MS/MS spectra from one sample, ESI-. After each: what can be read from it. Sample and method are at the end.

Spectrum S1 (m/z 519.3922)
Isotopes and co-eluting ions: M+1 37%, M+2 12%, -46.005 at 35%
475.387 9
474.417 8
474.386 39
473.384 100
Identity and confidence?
The ion is C28H55O8-. A better scan would help confirm this. Confidence 0.91. Elutes at 9.9 min.
Peak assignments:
  473.384 C27H53O6- (loss of CH2O2)

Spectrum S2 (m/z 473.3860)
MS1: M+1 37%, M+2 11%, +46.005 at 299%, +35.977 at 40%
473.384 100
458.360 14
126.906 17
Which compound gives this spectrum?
Best ion formula, uncertain: C27H53O6-. This ion alone may not settle the call. Elutes at 10.1 min.

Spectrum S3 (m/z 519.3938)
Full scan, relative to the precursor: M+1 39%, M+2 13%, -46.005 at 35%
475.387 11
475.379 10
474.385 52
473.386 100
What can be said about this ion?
Best ion formula, uncertain: C34H51N2O2-. A better scan would help confirm this. Elutes at 9.8 min.

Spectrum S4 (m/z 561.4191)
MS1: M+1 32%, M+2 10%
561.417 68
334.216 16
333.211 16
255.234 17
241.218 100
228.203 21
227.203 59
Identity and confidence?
Best ion formula, uncertain: C31H61O6S-. Confidence 0.61. Elutes at 9.7 min.
Peak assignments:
  561.417 precursor
  333.211 C17H33O4S-
  255.234 C16H31O2-
  241.218 C15H29O2-

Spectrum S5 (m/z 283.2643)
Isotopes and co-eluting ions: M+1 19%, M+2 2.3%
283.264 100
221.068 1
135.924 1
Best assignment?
The ion is C18H35O2-. A better scan would help confirm this. Elutes at 10.0 min.

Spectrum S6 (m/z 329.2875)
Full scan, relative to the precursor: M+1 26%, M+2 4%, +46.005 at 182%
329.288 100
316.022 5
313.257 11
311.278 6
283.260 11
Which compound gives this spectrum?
Best ion formula, uncertain: C20H41OS-. A better scan would help confirm this. Confidence 0.70. Elutes at 9.8 min.
Peak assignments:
  329.288 precursor
  313.257 C19H37OS- (loss of CH4)
  311.278 C20H39S- (loss of H2O)

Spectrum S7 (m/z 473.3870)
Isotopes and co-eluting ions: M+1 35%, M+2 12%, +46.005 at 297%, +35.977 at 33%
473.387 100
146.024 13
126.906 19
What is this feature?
Best ion formula, uncertain: C27H53O6-. This ion alone may not settle the call. Elutes at 10.0 min.

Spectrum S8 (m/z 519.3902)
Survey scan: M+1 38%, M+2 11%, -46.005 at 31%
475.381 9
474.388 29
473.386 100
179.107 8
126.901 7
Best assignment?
Best ion formula, uncertain: C28H55O8-. Confidence 0.72. Elutes at 9.7 min.
Peak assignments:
  473.386 C27H53O6- (loss of CH2O2)
  179.107 C11H15O2-

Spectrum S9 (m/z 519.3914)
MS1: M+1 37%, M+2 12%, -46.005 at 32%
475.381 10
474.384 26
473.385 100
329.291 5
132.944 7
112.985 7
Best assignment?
The ion is C28H55O8-. A better scan would help confirm this. Confidence 0.91. Elutes at 10.0 min.
Peak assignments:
  473.385 C27H53O6- (loss of CH2O2)

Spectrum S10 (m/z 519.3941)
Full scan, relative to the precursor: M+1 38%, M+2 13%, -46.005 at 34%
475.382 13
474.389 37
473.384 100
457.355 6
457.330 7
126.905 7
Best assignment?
Best ion formula, uncertain: C34H51N2O2-. A better scan would help confirm this. Elutes at 9.9 min.

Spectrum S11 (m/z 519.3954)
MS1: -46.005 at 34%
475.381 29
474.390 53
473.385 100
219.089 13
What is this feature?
Best ion formula, uncertain: C34H51N2O2-. A better scan would help confirm this. Elutes at 10.0 min.

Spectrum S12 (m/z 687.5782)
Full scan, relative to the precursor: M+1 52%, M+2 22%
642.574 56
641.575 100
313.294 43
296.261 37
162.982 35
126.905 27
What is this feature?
Reads as inorganic or metal-containing ion. Confidence 0.80. Elutes at 10.0 min.

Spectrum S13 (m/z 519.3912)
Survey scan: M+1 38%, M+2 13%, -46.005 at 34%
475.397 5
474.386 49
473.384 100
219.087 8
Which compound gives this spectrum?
Best ion formula, uncertain: C28H55O8-. Confidence 0.72. Elutes at 10.0 min.
Peak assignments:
  473.384 C27H53O6- (loss of CH2O2)
  219.087 C9H15O6-

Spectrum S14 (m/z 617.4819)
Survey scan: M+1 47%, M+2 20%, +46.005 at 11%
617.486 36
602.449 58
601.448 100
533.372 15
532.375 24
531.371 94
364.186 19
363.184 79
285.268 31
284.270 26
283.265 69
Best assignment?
Formula candidates: C37H66N2O3P- 0.10. Elutes at 10.0 min.

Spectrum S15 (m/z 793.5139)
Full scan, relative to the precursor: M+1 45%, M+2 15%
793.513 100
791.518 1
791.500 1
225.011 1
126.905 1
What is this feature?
Best ion formula, uncertain: C41H77O12S-. A better scan would help confirm this. Elutes at 10.0 min.

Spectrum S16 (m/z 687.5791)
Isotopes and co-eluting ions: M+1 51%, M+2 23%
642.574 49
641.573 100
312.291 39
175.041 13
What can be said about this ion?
Reads as inorganic or metal-containing ion. Confidence 0.80. Elutes at 10.1 min.

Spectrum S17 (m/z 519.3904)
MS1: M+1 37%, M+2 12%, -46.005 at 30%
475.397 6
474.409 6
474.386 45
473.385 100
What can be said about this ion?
The ion is C28H55O8-. A better scan would help confirm this. Confidence 0.94. Elutes at 9.7 min.
Peak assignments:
  473.385 C27H53O6- (loss of CH2O2)

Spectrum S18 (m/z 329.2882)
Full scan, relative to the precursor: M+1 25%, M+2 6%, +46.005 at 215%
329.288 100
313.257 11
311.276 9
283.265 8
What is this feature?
Best ion formula, uncertain: C20H41OS-. A better scan would help confirm this. Elutes at 9.7 min.

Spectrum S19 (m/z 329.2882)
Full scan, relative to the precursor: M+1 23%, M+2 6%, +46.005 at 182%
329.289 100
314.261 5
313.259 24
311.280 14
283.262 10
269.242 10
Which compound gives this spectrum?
Best ion formula, uncertain: C20H41OS-. A better scan would help confirm this. Elutes at 9.9 min.

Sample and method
Organism or sample type: Asparagopsis taxiformis
MS platform: Bruker timsTOF
Sample metadata: sampling year: 2021; extract: crude extract; time: Fall; material: gametophyte thalli; temp: 27
Dataset: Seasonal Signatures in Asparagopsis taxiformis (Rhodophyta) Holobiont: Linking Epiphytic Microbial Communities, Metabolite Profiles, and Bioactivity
